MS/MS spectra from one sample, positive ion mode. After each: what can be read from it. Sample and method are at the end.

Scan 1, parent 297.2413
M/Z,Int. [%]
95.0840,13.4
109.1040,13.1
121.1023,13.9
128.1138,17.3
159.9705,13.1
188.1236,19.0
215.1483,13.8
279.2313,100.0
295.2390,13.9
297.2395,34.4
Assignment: Ion formula probably C18H33O3+. Much of the strong signal is not assigned to this ion. RT = 5.7 min

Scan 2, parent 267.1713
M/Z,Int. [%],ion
98.9840,100.0,H4O4P+
155.0463,54.4,C4H12O4P+
156.0552,4.1,
211.1088,61.0,C8H20O4P+ (piece *OP(=O)(OCCCC)OCCCC)
212.1116,5.4,
251.1973,3.1,
267.1704,26.1,C12H28O4P+ (precursor)
Assignment: Likely Tributyl phosphate, CCCCOP(=O)(OCCCC)OCCCC (C12H27O4P, [M+H]+). RT = 5.8 min.
Structure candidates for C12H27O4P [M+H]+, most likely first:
- Tributyl phosphate, CCCCOP(=O)(OCCCC)OCCCC (89%)
- other (11%)

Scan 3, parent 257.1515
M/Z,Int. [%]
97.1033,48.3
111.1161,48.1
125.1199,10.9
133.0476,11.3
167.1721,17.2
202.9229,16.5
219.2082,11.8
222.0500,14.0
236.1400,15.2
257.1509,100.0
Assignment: Ion formula probably C15H22NaO2+. This ion alone may not settle the call. RT = 5.8 min

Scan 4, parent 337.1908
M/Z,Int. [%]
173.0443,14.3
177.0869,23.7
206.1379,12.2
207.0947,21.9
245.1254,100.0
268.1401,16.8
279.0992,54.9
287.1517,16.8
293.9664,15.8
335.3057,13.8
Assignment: Ion formula probably C21H25N2O2+. Much of the strong signal is not assigned to this ion. RT = 5.2 min

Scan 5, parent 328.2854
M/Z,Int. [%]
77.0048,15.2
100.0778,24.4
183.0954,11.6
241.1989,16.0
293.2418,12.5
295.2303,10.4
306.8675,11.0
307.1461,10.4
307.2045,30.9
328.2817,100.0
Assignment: Ion formula probably C19H38NO3+. This scan alone may not settle the call. Much of the strong signal is not assigned to this ion. RT = 5.3 min

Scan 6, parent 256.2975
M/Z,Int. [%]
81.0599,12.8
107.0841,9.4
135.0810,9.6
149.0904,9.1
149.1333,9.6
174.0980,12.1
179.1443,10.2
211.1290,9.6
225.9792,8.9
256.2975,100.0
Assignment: No confident match or formula. RT = 5.5 min

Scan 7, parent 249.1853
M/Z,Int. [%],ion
100.9901,4.0,
101.0610,3.7,
161.0951,100.0,C11H13O+
162.1005,9.4,
175.0797,4.1,
176.1181,11.0,
191.1762,8.5,
224.9356,4.3,
226.1076,3.8,
249.1847,54.0,C16H25O2+ (precursor)
Assignment: Ion C16H25O2+, likely [M+H]+ of C16H24O2; structure open. This scan alone may not settle the call. RT = 5.7 min

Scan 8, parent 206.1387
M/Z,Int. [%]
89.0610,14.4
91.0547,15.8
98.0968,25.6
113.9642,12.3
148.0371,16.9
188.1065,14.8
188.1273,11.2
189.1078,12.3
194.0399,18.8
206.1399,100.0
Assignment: Ion C9H20NO4+, likely [M+H]+ of C9H19NO4; structure open. RT = 5.1 min

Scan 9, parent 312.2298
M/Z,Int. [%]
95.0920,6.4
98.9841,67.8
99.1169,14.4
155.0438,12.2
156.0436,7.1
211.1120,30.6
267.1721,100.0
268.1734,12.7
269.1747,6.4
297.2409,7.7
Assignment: Neutral losses: C2H7N to 267.1721. Fragments with one fitting formula: 99.1169 C7H15+. RT = 5.7 min

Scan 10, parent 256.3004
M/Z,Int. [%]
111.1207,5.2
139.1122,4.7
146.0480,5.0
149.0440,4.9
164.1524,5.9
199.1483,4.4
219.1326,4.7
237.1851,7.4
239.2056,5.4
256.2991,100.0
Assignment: Ion formula probably C17H38N+. This scan alone may not settle the call. RT = 5.4 min

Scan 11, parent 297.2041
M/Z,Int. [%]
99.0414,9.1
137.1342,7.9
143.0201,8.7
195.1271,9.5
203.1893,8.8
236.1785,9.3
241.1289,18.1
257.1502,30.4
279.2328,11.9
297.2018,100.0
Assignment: The ion is C15H30NaO4+. This ion alone may not settle the call. RT = 5.8 min

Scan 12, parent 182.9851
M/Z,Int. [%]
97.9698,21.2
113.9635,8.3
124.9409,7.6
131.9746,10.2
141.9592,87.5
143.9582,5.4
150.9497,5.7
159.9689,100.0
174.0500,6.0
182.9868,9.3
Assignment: Reads as inorganic or metal-containing ion. RT = 5.6 min

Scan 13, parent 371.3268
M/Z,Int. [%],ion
123.1163,4.6,C9H15+
177.1275,3.6,
196.0200,4.3,
197.1593,3.6,
268.2649,100.0,C17H34NO+
269.2657,11.7,
285.1436,4.3,
342.1427,3.6,
369.1797,3.8,
371.3239,21.3,C21H43N2O3+ (precursor)
Assignment: Ion formula probably C21H43N2O3+. RT = 5.3 min

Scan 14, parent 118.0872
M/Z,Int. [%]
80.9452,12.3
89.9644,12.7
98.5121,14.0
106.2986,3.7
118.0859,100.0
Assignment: Ion formula probably C5H12NO2+. This scan alone may not settle the call. RT = 5.1 min

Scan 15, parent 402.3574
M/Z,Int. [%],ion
125.0042,8.1,
161.1012,7.1,
251.2058,9.1,
283.2622,100.0,C18H35O2+
284.2672,8.7,
366.1690,8.7,
370.1706,8.9,
377.9913,10.4,
385.2055,8.9,
402.3559,90.0,C23H48NO4+ (precursor)
Assignment: Ion formula probably C23H48NO4+. RT = 5.9 min

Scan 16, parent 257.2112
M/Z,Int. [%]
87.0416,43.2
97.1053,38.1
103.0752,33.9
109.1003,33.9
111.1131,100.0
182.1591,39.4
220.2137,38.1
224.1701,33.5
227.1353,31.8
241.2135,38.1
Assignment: Ion formula probably C15H29O3+. Much of the strong signal is not assigned to this ion. RT = 5.8 min

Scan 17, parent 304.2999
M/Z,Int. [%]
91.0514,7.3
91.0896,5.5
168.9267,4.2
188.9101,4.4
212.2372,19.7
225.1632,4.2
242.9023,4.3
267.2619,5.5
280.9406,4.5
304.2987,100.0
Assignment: The ion is C21H38N+. RT = 5.5 min

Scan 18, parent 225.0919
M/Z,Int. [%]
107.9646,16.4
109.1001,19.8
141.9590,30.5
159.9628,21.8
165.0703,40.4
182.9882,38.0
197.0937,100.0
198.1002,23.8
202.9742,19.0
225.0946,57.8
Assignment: Neutral losses: C2H4O2 to 165.0703. RT = 5.2 min

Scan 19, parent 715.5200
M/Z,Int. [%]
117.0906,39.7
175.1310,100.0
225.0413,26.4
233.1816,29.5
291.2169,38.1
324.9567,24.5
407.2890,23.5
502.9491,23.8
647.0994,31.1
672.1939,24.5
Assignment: Ion formula probably C36H75O13+. Much of the strong signal is not assigned to this ion. RT = 5.5 min

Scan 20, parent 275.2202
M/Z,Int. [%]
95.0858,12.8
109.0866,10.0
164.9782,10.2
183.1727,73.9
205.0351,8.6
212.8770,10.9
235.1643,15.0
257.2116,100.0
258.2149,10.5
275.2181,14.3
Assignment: Likely the lipid MG 12:0 (C15H30O4, [M+H]+). RT = 5.8 min

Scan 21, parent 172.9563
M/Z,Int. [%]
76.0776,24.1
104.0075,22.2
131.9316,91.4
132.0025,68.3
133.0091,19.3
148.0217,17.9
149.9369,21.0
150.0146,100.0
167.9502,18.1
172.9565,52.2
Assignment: Reads as inorganic or metal-containing ion. This scan alone may not settle the call. RT = 5.1 min

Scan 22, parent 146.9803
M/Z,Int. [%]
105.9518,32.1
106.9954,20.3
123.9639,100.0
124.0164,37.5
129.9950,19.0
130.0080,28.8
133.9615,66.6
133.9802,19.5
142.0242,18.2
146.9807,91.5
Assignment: Reads as inorganic or metal-containing ion. RT = 5.1 min

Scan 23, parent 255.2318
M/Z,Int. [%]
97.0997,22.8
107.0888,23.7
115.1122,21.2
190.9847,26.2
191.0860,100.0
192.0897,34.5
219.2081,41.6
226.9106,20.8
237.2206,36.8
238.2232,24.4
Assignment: The ion is C16H31O2+. Much of the strong signal is not assigned to this ion. RT = 5.7 min

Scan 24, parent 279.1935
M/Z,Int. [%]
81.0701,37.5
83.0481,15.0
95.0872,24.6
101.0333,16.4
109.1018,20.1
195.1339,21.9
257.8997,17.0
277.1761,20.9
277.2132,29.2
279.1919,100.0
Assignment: Ion formula probably C15H28NaO3+. This ion alone may not settle the call. RT = 5.9 min

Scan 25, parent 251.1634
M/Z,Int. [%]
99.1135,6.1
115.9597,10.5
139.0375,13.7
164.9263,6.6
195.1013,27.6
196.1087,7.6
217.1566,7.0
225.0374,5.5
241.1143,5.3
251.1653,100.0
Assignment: Ion formula probably C15H23O3+. This scan alone may not settle the call. RT = 5.2 min

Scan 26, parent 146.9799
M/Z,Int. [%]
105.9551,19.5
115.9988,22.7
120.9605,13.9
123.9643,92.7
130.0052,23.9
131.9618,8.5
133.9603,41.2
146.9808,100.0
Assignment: Reads as inorganic or metal-containing ion. This scan alone may not settle the call. RT = 5.7 min

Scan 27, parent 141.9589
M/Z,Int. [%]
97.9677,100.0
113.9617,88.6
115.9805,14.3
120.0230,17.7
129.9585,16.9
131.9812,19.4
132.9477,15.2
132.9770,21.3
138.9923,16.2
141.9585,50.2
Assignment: Reads as inorganic or metal-containing ion. RT = 5.3 min

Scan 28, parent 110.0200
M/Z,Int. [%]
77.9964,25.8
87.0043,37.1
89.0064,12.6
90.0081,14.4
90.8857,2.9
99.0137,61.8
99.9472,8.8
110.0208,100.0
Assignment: Reads as magnesium adduct ion (MgC2H7O2Na+). This scan alone may not settle the call. RT = 5.6 min

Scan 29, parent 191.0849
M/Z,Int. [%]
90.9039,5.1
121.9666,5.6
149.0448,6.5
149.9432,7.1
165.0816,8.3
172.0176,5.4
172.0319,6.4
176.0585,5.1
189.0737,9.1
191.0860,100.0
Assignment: Ion formula probably C15H11+. This scan alone may not settle the call. RT = 5.7 min

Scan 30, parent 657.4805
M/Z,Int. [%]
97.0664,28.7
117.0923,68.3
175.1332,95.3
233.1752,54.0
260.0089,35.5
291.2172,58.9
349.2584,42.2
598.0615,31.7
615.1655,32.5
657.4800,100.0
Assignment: Ion formula probably C33H69O12+. This scan alone may not settle the call. Much of the strong signal is not assigned to this ion. RT = 5.3 min

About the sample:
Organism or sample type: Homo sapiens
Instrument: maXis
Method: C18 reverse phase, ESI positive, maXis
Extract: methanol-water (4:1)
Dentition stage: Mixed
Material: saliva
Clinical group: severe dental caries
Dataset: Children Saliva
Tags: Saliva Childhood Caries Health
